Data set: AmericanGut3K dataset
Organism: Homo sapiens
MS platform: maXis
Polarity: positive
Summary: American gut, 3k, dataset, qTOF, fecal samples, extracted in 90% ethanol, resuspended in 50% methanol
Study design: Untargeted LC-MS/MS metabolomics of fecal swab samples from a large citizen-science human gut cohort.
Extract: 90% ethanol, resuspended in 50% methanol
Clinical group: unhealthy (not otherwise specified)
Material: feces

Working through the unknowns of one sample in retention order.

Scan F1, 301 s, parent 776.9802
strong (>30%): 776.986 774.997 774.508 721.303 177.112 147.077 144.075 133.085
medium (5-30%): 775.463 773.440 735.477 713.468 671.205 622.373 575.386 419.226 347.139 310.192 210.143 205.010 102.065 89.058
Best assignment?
By mass alone: 144.075 C5H10N3O2+, 102.065 C3H8N3O+. Formula: undetermined. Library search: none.

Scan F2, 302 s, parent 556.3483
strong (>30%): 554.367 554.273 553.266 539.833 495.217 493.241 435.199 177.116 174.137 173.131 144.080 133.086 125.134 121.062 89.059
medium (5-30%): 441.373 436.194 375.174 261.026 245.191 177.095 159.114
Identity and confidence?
By mass alone: 173.131 C13H17+, 144.080 C10H10N+, 133.086 C6H13O3+, 89.059 C4H9O2+. Formula: undetermined. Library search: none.

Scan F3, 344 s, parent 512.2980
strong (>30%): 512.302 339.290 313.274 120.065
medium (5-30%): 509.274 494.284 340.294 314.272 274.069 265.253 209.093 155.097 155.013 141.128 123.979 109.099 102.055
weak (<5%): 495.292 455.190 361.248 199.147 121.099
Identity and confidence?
By mass alone: 120.065 C4H10NO3+, 102.055 C4H8NO2+. Formula candidates: C28H43NNaO6+ 0.12. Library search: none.

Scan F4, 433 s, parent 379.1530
strong (>30%): 379.155 [C23H23O5+ (precursor)] 323.088 [C19H15O5+ (loss of C4H8)]
medium (5-30%): 377.281 377.120 363.113 361.301 324.134 324.093 323.021 308.070 307.162 305.080 [C19H13O4+ (loss of C4H10O)] 293.074 262.053 251.072 240.070 227.205 215.032 [C12H7O4+] 169.075 133.103 97.099 96.989
Identity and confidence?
C23H23O5+; most likely C23H22O5 as [M+H]+. No structure assigned. Likely class: Benzopyrans.

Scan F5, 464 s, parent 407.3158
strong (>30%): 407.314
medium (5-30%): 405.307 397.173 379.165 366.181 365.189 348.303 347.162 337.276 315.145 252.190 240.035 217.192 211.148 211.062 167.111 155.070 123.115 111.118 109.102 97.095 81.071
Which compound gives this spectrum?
Best ion formula, uncertain: C25H43O4+.

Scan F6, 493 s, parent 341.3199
strong (>30%): 341.320 [C25H41+ (precursor)] 298.309 137.132 [C10H17+] 81.069 [C6H9+]
medium (5-30%): 299.315 218.195 217.193 [C16H25+] 203.179 [C15H23+] 191.177 189.162 [C14H21+] 177.162 [C13H21+] 163.148 [C12H19+] 161.132 [C12H17+] 149.132 [C11H17+] 147.117 [C11H15+] 135.115 [C10H15+] 123.116 [C9H15+] 121.100 [C9H13+] 109.099 [C8H13+] 107.085 [C8H11+] 95.085 [C7H11+] 83.084
Which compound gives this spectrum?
Best ion formula, uncertain: C25H41+.

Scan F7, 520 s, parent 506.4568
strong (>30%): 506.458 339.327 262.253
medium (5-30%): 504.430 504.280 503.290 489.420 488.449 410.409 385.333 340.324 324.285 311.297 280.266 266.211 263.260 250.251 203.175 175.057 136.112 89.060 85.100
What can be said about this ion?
A weak lead: Cer 32:3;O2, C32H59NO3, [M+H]+.

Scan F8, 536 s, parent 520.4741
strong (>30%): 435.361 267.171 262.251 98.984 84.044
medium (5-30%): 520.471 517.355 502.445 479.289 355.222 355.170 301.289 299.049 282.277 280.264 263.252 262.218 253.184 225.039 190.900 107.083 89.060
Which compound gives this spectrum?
Best ion formula, uncertain: C33H62NO3+. This ion alone may not settle the call. Much of the strong signal is not assigned to this ion.

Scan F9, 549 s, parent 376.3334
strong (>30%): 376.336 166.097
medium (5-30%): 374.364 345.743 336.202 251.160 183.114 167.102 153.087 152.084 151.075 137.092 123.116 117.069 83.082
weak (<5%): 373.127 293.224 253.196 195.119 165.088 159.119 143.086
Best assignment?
By mass alone: 123.116 C9H15+, 117.069 C9H9+. Formula: undetermined. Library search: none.
